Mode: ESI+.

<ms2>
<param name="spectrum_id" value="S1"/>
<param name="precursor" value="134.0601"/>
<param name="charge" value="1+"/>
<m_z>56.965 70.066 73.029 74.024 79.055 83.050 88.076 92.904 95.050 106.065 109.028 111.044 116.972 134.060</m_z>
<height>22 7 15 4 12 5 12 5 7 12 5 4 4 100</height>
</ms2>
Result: Composition C8H8NO+; not identified further. Possibly formed in the source. RT 0.3 min.

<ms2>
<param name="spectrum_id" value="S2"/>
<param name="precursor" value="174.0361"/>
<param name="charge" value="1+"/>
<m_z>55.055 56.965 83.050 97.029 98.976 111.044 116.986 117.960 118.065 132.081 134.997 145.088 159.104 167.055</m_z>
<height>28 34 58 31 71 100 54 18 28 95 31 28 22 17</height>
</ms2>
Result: Small ions: 111.044 C6H7O2+, 97.029 C5H5O2+. RT 0.3 min.

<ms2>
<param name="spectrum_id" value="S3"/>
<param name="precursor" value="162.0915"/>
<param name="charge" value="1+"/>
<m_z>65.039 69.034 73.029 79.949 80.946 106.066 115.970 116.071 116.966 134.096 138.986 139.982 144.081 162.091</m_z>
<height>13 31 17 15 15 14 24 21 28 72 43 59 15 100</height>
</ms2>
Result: Composition C10H12NO+; not identified further. RT 3.3 min.

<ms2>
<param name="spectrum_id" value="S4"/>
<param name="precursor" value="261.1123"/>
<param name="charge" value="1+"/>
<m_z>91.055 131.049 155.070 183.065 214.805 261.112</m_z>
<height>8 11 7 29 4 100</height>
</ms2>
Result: C15H17O4+; most likely C15H16O4 as [M+H]+. No structure assigned. (p = 0.71). RT 4.5 min.
Assigned peaks: m/z 91.055 C7H7+; m/z 131.049 C9H7O+; m/z 155.070 C8H11O3+; m/z 183.065 C9H11O4+ loss of C6H6; m/z 261.112 precursor

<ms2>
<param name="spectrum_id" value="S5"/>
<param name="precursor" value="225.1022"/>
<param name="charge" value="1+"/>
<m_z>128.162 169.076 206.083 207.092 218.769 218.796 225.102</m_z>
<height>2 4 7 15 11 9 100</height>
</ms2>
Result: Tentative composition C14H13N2O+. (p = 0.86). RT 4.7 min.
Assigned peaks: m/z 169.076 C11H9N2+ loss of C3H4O; m/z 206.083 C14H10N2+•; m/z 207.092 C14H11N2+ loss of H2O; m/z 225.102 precursor

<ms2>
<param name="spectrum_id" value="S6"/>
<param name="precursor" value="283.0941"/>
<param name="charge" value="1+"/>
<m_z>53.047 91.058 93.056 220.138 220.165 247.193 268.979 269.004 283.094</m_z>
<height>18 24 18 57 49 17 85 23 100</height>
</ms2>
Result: Composition C15H16NaO4+; not identified further. This ion alone may not settle the call. Some main peaks are unassigned, so the spectrum may be mixed. RT 4.9 min.

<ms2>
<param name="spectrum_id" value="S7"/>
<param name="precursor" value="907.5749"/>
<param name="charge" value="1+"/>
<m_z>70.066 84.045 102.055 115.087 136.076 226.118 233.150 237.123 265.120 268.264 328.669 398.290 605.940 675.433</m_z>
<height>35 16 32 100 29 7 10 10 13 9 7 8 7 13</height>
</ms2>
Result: Small ions: 136.076 C8H10NO+, 115.087 C5H11N2O+, 102.055 C4H8NO2+, 84.045 C4H6NO+, 70.066 C4H8N+. Often a marker: 136.076 (tyrosine immonium), 84.045 (glutamate or glutamine fragment), 70.066 (proline immonium); isomers are possible. RT 5.0 min.

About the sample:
Listed for the study as a whole: Botrytis cinerea, Bacillus subtilis
Instrument: Q Exactive HF
Sample: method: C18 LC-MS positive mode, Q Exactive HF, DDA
Dataset: Botrytis-Bacillus - Interaction
